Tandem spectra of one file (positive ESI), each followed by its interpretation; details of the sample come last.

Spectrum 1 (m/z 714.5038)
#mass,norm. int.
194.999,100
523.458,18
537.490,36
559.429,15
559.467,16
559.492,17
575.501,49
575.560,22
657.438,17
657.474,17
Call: Candidate ion formulas, none certain: C37H74NNaO8P+ (score 0.35, explains 96%). It comes off at 8.6 min.

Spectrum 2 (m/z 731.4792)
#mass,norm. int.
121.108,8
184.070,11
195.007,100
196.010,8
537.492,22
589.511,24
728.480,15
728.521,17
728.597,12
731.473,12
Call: Best ion formula, uncertain: C37H73NaO10P+. It comes off at 9.0 min.

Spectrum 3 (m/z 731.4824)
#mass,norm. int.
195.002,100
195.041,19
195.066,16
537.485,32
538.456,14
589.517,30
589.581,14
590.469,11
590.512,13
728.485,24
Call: Best ion formula, uncertain: C37H73NaO10P+. Estimated probability 0.74. It comes off at 9.1 min.
Peak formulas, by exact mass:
  589.517 C36H70NaO4+
  195.066 C10H11O4+
  195.002 C3H9NaO6P+

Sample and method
Acquired on: maXis
Study design: Fungus garden extracts from Trachymyrmex septentrionalis ant colonies were profiled by LC-MS/MS to test an ion identity networking workflow. The design is observational across colonies, with methanol blanks and a standard mix.
Method: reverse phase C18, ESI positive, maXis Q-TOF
Run type: blank
Data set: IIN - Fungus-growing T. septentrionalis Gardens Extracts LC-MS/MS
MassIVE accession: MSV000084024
